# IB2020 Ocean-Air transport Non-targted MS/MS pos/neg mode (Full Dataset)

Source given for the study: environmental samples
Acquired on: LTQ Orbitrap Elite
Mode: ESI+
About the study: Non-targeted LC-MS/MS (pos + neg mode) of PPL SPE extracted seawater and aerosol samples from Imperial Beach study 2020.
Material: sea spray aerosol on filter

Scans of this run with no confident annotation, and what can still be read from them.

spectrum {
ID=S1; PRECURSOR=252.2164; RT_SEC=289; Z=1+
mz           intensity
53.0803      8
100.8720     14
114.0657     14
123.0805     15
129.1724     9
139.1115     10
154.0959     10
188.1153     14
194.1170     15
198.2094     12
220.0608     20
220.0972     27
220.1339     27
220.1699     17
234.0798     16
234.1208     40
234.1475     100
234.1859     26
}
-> Ion formula C12H30NO4+; adduct and structure open. A better scan would help confirm this.

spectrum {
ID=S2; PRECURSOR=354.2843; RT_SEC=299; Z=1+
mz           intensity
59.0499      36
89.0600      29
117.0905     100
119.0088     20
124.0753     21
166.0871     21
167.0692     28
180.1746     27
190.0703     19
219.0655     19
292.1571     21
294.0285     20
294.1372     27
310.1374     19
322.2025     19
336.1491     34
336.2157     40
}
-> Ion formula C17H40NO6+; adduct and structure open. A better scan would help confirm this.

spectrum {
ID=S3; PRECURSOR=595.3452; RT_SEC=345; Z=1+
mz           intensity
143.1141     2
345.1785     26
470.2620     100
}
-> Tentative composition C31H48N4NaO6+. Class: Carboxylic acids and derivatives.
Annotated peaks: 345.1785 C17H26N2NaO4+ | 470.2620 C24H37N3NaO5+

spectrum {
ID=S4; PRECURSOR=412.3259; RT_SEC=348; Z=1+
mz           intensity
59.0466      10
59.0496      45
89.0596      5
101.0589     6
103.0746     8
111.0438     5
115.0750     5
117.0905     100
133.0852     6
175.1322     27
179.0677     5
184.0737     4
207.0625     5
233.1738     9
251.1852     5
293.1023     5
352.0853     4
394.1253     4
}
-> Likely formula C20H42O7 ([M+NH4]+, ion C20H46NO7+). Class: Organooxygen compounds.
Chance of each structure for C20H42O7 [M+NH4]+: CCOC(C)COC(C)COC(C)COC(C)COC(C)COC(C)CO 0.34 | CCOCC(C)OCC(C)OCC(C)OCC(C)OCC(C)OCC(C)O 0.25 | other 0.41
Annotated peaks: 59.0496 C3H7O+ | 89.0596 C4H9O2+ | 101.0589 C5H9O2+ | 103.0746 C5H11O2+ | 111.0438 C6H7O2+ | 115.0750 C6H11O2+ | 117.0905 C6H13O2+ | 133.0852 C6H13O3+ | 175.1322 C9H19O3+ | 251.1852 C12H27O5+

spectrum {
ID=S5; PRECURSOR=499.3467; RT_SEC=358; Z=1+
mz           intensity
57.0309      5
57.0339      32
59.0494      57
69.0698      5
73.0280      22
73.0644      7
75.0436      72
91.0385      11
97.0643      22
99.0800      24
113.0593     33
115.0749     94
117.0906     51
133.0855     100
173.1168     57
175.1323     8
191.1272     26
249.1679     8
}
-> Likely formula C24H50O10 ([M+H]+, ion C24H51O10+).
Annotated peaks: 57.0339 C3H5O+ | 59.0494 C3H7O+ | 69.0698 C5H9+ | 73.0280 C3H5O2+ | 73.0644 C4H9O+ | 75.0436 C3H7O2+ | 91.0385 C3H7O3+ | 97.0643 C6H9O+ | 99.0800 C6H11O+ | 113.0593 C6H9O2+ | 115.0749 C6H11O2+ | 117.0906 C6H13O2+ | 133.0855 C6H13O3+ | 173.1168 C9H17O3+ | 175.1323 C9H19O3+ | 191.1272 C9H19O4+

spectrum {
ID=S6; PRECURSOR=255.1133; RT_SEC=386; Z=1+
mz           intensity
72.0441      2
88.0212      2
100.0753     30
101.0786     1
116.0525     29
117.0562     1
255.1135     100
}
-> [M+Na]+ of C10H20N2O2S; best candidate, uncertain: diethylcarbamothioyl N,N-diethylcarbamate, CCN(CC)C(=O)OC(=S)N(CC)CC.
Annotated peaks: 72.0441 C3H6NO+ | 88.0212 C3H6NS+ | 100.0753 C5H10NO+ | 116.0525 C5H10NS+ | 255.1135 C10H20N2NaO2S+ (precursor)

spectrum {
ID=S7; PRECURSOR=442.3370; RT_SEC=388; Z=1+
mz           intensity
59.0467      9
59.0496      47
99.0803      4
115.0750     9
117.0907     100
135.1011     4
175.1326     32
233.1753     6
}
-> [M+NH4]+ of C21H44O8; best candidate, uncertain: PPG (7), CC(O)COC(C)COC(C)COC(C)COC(C)COC(C)COC(C)CO. Class: Organooxygen compounds.
Chance of each structure for C21H44O8 [M+NH4]+: PPG (7), CC(O)COC(C)COC(C)COC(C)COC(C)COC(C)COC(C)CO 0.50 | CC(O)COCC(C)OCC(C)OCC(C)OCC(C)OCC(C)OCC(C)O 0.06 | other 0.44
Annotated peaks: 59.0496 C3H7O+ | 115.0750 C6H11O2+ | 117.0907 C6H13O2+ | 135.1011 C6H15O3+ | 175.1326 C9H19O3+

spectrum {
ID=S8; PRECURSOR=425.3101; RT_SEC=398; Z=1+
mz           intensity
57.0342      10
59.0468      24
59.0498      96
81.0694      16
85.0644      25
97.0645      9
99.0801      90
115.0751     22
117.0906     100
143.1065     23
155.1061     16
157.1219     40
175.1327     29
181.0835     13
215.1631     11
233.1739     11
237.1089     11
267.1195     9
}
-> Tentatively PPG (7), CC(O)COC(C)COC(C)COC(C)COC(C)COC(C)COC(C)CO or a related isomer (C21H44O8, [M+H]+). Class: Organooxygen compounds.
Annotated peaks: 57.0342 C3H5O+ | 59.0498 C3H7O+ | 81.0694 C6H9+ | 85.0644 C5H9O+ | 97.0645 C6H9O+ | 99.0801 C6H11O+ | 115.0751 C6H11O2+ | 117.0906 C6H13O2+ | 143.1065 C8H15O2+ | 155.1061 C9H15O2+ | 157.1219 C9H17O2+ | 175.1327 C9H19O3+ | 215.1631 C12H23O3+ | 233.1739 C12H25O4+

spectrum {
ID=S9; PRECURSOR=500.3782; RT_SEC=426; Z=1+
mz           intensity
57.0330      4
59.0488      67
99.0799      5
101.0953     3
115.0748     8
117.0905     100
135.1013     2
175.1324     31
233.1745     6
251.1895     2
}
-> Likely PPG (8), CC(O)COC(C)COC(C)COC(C)COC(C)COC(C)COC(C)COC(C)CO (C24H50O9, [M+NH4]+). Class: Organooxygen compounds.
Chance of each structure for C24H50O9 [M+NH4]+: PPG (8), CC(O)COC(C)COC(C)COC(C)COC(C)COC(C)COC(C)COC(C)CO 0.72 | CC(O)COC(C)COC(C)COC(C)COCC(C)OCC(C)OCC(C)OCC(C)O 0.06 | other 0.22
Annotated peaks: 59.0488 C3H7O+ | 99.0799 C6H11O+ | 115.0748 C6H11O2+ | 117.0905 C6H13O2+ | 175.1324 C9H19O3+ | 233.1745 C12H25O4+

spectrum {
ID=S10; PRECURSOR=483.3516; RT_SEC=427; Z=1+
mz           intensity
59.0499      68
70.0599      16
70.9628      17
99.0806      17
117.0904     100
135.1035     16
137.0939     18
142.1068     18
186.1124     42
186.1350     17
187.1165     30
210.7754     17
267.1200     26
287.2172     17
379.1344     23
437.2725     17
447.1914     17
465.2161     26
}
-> Likely PPG (8), CC(O)COC(C)COC(C)COC(C)COC(C)COC(C)COC(C)COC(C)CO (C24H50O9, [M+H]+).

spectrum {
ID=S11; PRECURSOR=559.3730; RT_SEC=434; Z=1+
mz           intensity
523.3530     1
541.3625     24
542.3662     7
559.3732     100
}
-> Tentative composition C32H51N2O6+.
Chance of each structure for C32H50N2O6 [M+H]+: CC1CC(C)CC(C)C(O)C(C#N)=CC=CCC(C2CCCC2C(=O)N2CCOCC2)OC(=O)CC(O)C(C)C1 0.12 | CC1(C)CC(C(CC(=O)O)NC(=O)CON=C2C=C3CCC4C(CCC5(C)C4CCC5(C)O)C3(C)CC2)CCO1 0.04 | other 0.84
Annotated peaks: 541.3625 C32H49N2O5+ (loss of H2O) | 559.3732 C32H51N2O6+ (precursor)

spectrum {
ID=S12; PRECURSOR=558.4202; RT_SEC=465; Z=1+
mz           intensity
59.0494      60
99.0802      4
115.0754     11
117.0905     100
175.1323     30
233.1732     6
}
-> Likely PPG (9), CC(O)COC(C)COC(C)COC(C)COC(C)COC(C)COC(C)COC(C)COC(C)CO (C27H56O10, [M+NH4]+).
Chance of each structure for C27H56O10 [M+NH4]+: PPG (9), CC(O)COC(C)COC(C)COC(C)COC(C)COC(C)COC(C)COC(C)COC(C)CO 0.86 | other 0.14
Annotated peaks: 59.0494 C3H7O+ | 99.0802 C6H11O+ | 115.0754 C6H11O2+ | 117.0905 C6H13O2+ | 175.1323 C9H19O3+ | 233.1732 C12H25O4+

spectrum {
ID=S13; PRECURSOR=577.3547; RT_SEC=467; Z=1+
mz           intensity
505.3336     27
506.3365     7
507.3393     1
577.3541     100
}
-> Likely formula C27H54O11 ([M+Na]+, ion C27H54NaO11+). Class: Organooxygen compounds. Another ion of the same compound would help confirm this.
Annotated peaks: 505.3336 C24H50NaO9+ (loss of C3H4O2) | 577.3541 C27H54NaO11+ (precursor)

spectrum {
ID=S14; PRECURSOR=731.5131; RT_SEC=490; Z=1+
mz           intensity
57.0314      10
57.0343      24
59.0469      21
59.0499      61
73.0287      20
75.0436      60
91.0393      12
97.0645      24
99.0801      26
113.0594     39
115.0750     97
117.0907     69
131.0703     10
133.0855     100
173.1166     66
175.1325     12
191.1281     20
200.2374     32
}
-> Likely formula C36H74O14 ([M+H]+, ion C36H75O14+).
Annotated peaks: 57.0343 C3H5O+ | 59.0499 C3H7O+ | 73.0287 C3H5O2+ | 75.0436 C3H7O2+ | 91.0393 C3H7O3+ | 97.0645 C6H9O+ | 99.0801 C6H11O+ | 113.0594 C6H9O2+ | 115.0750 C6H11O2+ | 117.0907 C6H13O2+ | 131.0703 C6H11O3+ | 133.0855 C6H13O3+ | 173.1166 C9H17O3+ | 175.1325 C9H19O3+ | 191.1281 C9H19O4+

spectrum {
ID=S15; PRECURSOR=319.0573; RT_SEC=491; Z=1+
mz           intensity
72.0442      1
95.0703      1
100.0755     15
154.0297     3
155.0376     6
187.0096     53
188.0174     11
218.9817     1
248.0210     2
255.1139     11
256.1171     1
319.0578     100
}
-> Likely formula C10H20N2O2S3 ([M+Na]+, ion C10H20N2NaO2S3+).
Chance of each structure for C10H20N2O2S3 [M+Na]+: CCN(CC)C(=O)SSSC(=O)N(CC)CC (in silico) 0.20 | other 0.80
Annotated peaks: 100.0755 C5H10NO+ | 154.0297 C5H9NNaOS+ | 188.0174 C5H11NNaOS2+ | 255.1139 C10H20N2NaO2S+ (loss of S2) | 319.0578 C10H20N2NaO2S3+ (precursor)

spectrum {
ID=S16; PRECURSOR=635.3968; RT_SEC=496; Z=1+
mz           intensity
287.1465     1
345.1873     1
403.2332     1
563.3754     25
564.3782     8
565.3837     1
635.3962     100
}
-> Tentative composition C30H60NaO12+. Another ion of the same compound would help confirm this.
Annotated peaks: 563.3754 C27H56NaO10+ (loss of C3H4O2) | 635.3962 C30H60NaO12+ (precursor)

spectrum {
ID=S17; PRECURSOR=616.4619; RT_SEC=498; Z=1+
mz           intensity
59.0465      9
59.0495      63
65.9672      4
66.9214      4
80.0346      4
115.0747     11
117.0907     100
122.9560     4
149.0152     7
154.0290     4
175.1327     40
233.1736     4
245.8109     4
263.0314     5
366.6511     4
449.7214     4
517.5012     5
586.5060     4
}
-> [M+NH4]+ of C30H62O11; best candidate, uncertain: PPG (10), CC(O)COC(C)COC(C)COC(C)COC(C)COC(C)COC(C)COC(C)COC(C)COC(C)CO. Class: Organooxygen compounds.
Chance of each structure for C30H62O11 [M+NH4]+: PPG (10), CC(O)COC(C)COC(C)COC(C)COC(C)COC(C)COC(C)COC(C)COC(C)COC(C)CO 0.63 | CC(O)COC(C)COC(C)COC(C)COC(C)COCC(C)OCC(C)OCC(C)OCC(C)OCC(C)O 0.07 | other 0.30
Annotated peaks: 59.0495 C3H7O+ | 115.0747 C6H11O2+ | 117.0907 C6H13O2+ | 175.1327 C9H19O3+ | 233.1736 C12H25O4+

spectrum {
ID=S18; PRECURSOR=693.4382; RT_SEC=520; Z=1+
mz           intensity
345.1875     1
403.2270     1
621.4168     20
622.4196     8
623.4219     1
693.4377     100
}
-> Likely formula C33H66O13 ([M+Na]+, ion C33H66NaO13+). Another ion of the same compound would help confirm this.
Annotated peaks: 345.1875 C15H30NaO7+ | 621.4168 C30H62NaO11+ (loss of C3H4O2) | 693.4377 C33H66NaO13+ (precursor)

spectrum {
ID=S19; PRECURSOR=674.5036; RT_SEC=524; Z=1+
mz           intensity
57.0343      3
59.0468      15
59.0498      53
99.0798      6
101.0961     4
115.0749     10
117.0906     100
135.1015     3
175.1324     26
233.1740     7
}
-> Likely PPG (11), CC(O)COC(C)COC(C)COC(C)COC(C)COC(C)COC(C)COC(C)COC(C)COC(C)COC(C)CO (C33H68O12, [M+NH4]+). Class: Organooxygen compounds.
Chance of each structure for C33H68O12 [M+NH4]+: PPG (11), CC(O)COC(C)COC(C)COC(C)COC(C)COC(C)COC(C)COC(C)COC(C)COC(C)COC(C)CO 0.88 | other 0.12
Annotated peaks: 59.0498 C3H7O+ | 99.0798 C6H11O+ | 115.0749 C6H11O2+ | 117.0906 C6H13O2+ | 175.1324 C9H19O3+ | 233.1740 C12H25O4+

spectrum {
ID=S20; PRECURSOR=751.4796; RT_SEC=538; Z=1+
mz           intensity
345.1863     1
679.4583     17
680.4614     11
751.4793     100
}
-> Tentative composition C44H68N2O6P+. A better scan would help confirm this.
Annotated peaks: 679.4583 C41H64N2O4P+ (loss of C3H4O2) | 751.4793 C44H68N2O6P+ (precursor)

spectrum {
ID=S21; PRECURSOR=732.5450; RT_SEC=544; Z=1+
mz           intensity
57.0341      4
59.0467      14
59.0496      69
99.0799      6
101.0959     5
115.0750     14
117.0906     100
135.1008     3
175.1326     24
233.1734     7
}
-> Likely PPG (12), CC(O)COC(C)COC(C)COC(C)COC(C)COC(C)COC(C)COC(C)COC(C)COC(C)COC(C)COC(C)CO (C36H74O13, [M+NH4]+). Class: Organooxygen compounds.
Chance of each structure for C36H74O13 [M+NH4]+: PPG (12), CC(O)COC(C)COC(C)COC(C)COC(C)COC(C)COC(C)COC(C)COC(C)COC(C)COC(C)COC(C)CO 0.88 | other 0.12
Annotated peaks: 59.0496 C3H7O+ | 99.0799 C6H11O+ | 101.0959 C6H13O+ | 115.0750 C6H11O2+ | 117.0906 C6H13O2+ | 175.1326 C9H19O3+ | 233.1734 C12H25O4+

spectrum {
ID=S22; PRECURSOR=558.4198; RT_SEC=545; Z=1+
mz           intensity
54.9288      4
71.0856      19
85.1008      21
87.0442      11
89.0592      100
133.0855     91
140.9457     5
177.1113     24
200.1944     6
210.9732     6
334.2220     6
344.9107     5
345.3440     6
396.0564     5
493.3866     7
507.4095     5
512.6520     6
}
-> [M+NH4]+ of C27H56O10; best candidate, uncertain: CCCCCCCCCOCCOCCOCCOCCOCCOCCOCCOCCOCCO. Class: Organooxygen compounds.
Chance of each structure for C27H56O10 [M+NH4]+: CCCCCCCCCOCCOCCOCCOCCOCCOCCOCCOCCOCCO 0.53 | other 0.47
Annotated peaks: 71.0856 C5H11+ | 85.1008 C6H13+ | 87.0442 C4H7O2+ | 89.0592 C4H9O2+ | 133.0855 C6H13O3+ | 177.1113 C8H17O4+

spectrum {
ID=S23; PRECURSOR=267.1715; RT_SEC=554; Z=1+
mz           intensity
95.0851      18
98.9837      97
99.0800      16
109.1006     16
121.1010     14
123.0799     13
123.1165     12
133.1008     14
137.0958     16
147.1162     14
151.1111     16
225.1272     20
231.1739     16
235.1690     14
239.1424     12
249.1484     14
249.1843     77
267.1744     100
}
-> Small ions: 151.1111 C10H15O+, 147.1162 C11H15+, 137.0958 C9H13O+, 133.1008 C10H13+, 123.1165 C9H15+, 123.0799 C8H11O+, 121.1010 C9H13+, 109.1006 C8H13+, 99.0800 C6H11O+, 95.0851 C7H11+. Formula: undetermined. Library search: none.

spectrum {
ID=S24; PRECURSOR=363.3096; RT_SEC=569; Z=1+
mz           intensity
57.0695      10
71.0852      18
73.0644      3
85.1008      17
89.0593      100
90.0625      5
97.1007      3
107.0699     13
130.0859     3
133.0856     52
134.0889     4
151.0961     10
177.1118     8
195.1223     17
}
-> Tentatively 3,6,9,12-Tetraoxatetracosan-1-ol, CCCCCCCCCCCCOCCOCCOCCOCCO or a related isomer (C20H42O5, [M+H]+). Class: Organooxygen compounds.
Chance of each structure for C20H42O5 [M+H]+: 3,6,9,12-Tetraoxatetracosan-1-ol, CCCCCCCCCCCCOCCOCCOCCOCCO 0.66 | other 0.34
Annotated peaks: 57.0695 C4H9+ | 71.0852 C5H11+ | 85.1008 C6H13+ | 107.0699 C4H11O3+ | 151.0961 C6H15O4+ | 195.1223 C8H19O5+

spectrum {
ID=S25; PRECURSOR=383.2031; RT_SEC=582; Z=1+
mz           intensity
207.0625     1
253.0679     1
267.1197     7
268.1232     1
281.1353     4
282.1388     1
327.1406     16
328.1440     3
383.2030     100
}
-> Likely Tributyl citrate, CCCCOC(=O)CC(O)(CC(=O)OCCCC)C(=O)OCCCC (C18H32O7, [M+Na]+).
Chance of each structure for C18H32O7 [M+Na]+: Tributyl citrate, CCCCOC(=O)CC(O)(CC(=O)OCCCC)C(=O)OCCCC 0.86 | tris(2-methylpropyl) 2-hydroxypropane-1,2,3-tricarboxylate, CC(C)COC(=O)CC(O)(CC(=O)OCC(C)C)C(=O)OCC(C)C 0.06 | other 0.08
Annotated peaks: 207.0625 C9H12NaO4+ | 253.0679 C10H14NaO6+ | 267.1197 C12H20NaO5+ | 281.1353 C13H22NaO5+ | 327.1406 C14H24NaO7+ (loss of C4H8) | 383.2030 C18H32NaO7+ (precursor)
